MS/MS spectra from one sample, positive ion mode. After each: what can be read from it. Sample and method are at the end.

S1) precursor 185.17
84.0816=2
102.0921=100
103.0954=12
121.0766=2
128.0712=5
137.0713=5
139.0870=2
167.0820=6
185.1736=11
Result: Not annotated. It comes off at 252 s.

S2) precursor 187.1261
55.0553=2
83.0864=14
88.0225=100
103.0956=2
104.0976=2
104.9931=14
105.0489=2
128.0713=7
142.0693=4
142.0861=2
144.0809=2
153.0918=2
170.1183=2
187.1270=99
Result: Small ions: 83.0864 C6H11+. It comes off at 258 s.

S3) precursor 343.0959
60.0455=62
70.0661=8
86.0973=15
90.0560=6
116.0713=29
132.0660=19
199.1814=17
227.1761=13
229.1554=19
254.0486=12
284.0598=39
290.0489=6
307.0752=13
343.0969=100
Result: Small ions: 132.0660 C5H10NO3+, 116.0713 C5H10NO2+, 90.0560 C3H8NO2+, 86.0973 C5H12N+, 70.0661 C4H8N+. Commonly read as 86.0973 (leucine or isoleucine immonium), though other structures fit. It comes off at 259 s.

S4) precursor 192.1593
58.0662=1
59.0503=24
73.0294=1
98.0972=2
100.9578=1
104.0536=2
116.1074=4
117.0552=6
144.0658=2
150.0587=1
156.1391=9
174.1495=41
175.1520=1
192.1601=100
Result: Small ions: 116.1074 C6H14NO+. It comes off at 269 s.

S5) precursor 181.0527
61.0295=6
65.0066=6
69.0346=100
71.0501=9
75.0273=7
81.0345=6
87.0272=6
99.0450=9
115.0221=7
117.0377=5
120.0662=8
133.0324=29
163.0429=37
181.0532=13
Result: Small ions: 120.0662 C4H10NO3+, 71.0501 C4H7O+. It comes off at 271 s.

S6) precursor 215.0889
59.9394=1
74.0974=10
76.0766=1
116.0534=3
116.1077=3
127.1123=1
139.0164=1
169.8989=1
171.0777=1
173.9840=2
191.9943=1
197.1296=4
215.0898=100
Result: Not annotated. It comes off at 273 s.

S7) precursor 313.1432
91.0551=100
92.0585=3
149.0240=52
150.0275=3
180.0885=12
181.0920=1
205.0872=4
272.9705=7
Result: Small ions: 91.0551 C7H7+. Commonly read as 91.0551 (benzyl or tropylium), though other structures fit. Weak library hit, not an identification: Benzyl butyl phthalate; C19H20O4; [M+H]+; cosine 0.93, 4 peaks. It comes off at 274 s.

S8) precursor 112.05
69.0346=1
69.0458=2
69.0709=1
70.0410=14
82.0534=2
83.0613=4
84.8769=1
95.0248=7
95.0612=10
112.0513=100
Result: Small ions: 95.0248 C4H3N2O+, 69.0458 C3H5N2+. It comes off at 274 s.

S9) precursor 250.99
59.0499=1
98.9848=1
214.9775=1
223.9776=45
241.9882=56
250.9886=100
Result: Reads as inorganic or metal-containing ion. It comes off at 277 s.

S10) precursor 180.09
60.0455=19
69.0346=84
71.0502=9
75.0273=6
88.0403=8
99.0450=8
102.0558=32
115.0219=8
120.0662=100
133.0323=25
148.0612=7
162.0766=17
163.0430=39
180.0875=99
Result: Small ions: 71.0502 C4H7O+. It comes off at 279 s.

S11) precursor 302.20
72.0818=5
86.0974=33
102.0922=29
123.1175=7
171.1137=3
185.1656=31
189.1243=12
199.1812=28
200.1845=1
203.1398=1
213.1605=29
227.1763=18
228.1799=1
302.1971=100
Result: Small ions: 123.1175 C9H15+, 102.0922 C5H12NO+, 86.0974 C5H12N+, 72.0818 C4H10N+. Commonly read as 86.0974 (leucine or isoleucine immonium), though other structures fit. It comes off at 284 s.

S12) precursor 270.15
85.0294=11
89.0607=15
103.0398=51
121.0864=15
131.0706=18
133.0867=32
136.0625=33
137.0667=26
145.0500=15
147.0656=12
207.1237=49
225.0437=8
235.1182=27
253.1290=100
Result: Small ions: 136.0625 C5H6N5+, 133.0867 C6H13O3+, 121.0864 C5H13O3+, 89.0607 C4H9O2+, 85.0294 C4H5O2+. Commonly read as 136.0625 (protonated adenine), 133.0867 (polyethylene glycol unit), 89.0607 (polyethylene glycol unit), though other structures fit. It comes off at 285 s.

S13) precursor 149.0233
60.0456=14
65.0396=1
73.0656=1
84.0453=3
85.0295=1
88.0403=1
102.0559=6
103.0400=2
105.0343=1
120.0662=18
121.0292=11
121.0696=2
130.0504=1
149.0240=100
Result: Small ions: 102.0559 C4H8NO2+, 85.0295 C4H5O2+, 84.0453 C4H6NO+, 65.0396 C5H5+. Commonly read as 84.0453 (glutamate or glutamine fragment), though other structures fit. It comes off at 285 s.

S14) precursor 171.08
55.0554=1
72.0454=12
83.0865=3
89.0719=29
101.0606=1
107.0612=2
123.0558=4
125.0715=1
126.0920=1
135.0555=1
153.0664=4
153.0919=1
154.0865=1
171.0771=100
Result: Small ions: 83.0865 C6H11+. It comes off at 287 s.

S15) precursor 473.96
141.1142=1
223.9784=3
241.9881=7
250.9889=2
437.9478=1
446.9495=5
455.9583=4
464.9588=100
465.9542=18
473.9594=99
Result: Reads as inorganic or metal-containing ion. It comes off at 288 s.

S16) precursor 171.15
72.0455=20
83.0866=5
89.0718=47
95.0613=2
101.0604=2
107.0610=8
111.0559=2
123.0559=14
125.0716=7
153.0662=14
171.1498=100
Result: Small ions: 89.0718 C3H9N2O+, 83.0866 C6H11+, 72.0455 C3H6NO+. It comes off at 288 s.

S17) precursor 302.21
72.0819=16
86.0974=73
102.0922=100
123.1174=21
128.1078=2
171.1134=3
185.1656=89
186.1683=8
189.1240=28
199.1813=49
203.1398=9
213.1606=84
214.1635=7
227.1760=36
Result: Small ions: 123.1174 C9H15+, 102.0922 C5H12NO+, 86.0974 C5H12N+, 72.0819 C4H10N+. Commonly read as 86.0974 (leucine or isoleucine immonium), though other structures fit. It comes off at 289 s.

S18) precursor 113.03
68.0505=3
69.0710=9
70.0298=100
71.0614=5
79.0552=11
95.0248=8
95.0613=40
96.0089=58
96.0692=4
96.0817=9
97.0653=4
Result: Unassigned. It comes off at 290 s.

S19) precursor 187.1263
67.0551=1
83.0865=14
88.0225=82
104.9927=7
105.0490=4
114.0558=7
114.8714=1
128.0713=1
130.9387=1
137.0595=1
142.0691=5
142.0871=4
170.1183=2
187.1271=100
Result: Small ions: 83.0865 C6H11+. It comes off at 290 s.

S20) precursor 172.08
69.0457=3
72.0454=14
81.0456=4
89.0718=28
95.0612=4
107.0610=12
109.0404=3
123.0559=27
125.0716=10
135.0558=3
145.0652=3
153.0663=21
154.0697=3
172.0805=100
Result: C7H11N2O3+; most likely C7H10N2O3 as [M+H]+. No structure assigned. The selected precursor is its M+1 isotope peak. It comes off at 295 s.

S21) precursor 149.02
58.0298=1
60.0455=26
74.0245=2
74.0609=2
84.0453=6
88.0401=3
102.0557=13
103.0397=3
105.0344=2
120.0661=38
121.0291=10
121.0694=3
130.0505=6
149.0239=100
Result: Unknown. It comes off at 296 s.

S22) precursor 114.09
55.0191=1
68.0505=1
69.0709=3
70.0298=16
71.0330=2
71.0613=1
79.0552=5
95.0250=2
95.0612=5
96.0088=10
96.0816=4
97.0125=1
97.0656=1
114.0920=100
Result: Small ions: 71.0613 C3H7N2+. It comes off at 298 s.

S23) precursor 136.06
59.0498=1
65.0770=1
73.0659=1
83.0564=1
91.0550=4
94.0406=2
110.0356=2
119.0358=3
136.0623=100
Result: Small ions: 59.0498 C3H7O+. It comes off at 299 s.

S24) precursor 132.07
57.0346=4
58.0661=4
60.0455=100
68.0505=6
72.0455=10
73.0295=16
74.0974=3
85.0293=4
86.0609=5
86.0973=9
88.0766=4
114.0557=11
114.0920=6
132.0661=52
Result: No confident match or formula. It comes off at 303 s.

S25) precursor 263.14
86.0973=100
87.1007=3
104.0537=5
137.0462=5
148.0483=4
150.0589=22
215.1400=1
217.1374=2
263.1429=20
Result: Small ions: 86.0973 C5H12N+. Commonly read as 86.0973 (leucine or isoleucine immonium), though other structures fit. It comes off at 305 s.

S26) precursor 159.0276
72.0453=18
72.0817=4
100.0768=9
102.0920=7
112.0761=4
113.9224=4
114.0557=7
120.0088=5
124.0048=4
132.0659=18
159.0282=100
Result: Not annotated. It comes off at 306 s.

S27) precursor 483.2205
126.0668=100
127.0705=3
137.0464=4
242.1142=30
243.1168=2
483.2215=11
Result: Small ions: 126.0668 C5H8N3O+. It comes off at 309 s.

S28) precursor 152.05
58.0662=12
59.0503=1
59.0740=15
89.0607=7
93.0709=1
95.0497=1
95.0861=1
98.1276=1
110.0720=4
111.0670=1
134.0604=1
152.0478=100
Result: Small ions: 89.0607 C4H9O2+. Commonly read as 89.0607 (polyethylene glycol unit), though other structures fit. It comes off at 310 s.

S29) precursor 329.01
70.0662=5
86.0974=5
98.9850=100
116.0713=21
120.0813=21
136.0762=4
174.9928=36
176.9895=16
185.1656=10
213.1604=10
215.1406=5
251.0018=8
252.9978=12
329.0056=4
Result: Small ions: 120.0813 C8H10N+, 116.0713 C5H10NO2+. Commonly read as 120.0813 (phenylalanine immonium), though other structures fit. It comes off at 310 s.

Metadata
Organism or sample type: Avena barbata
MS platform: Q Exactive
Study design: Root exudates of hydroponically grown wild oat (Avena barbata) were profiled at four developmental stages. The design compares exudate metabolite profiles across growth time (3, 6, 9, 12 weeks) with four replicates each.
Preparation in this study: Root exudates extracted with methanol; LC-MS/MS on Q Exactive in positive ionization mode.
Sample: time: 9 weeks; method: positive mode, MS/MS, Q Exactive; material: root exudate; setting: hydroponic culture; extract: methanol
Study: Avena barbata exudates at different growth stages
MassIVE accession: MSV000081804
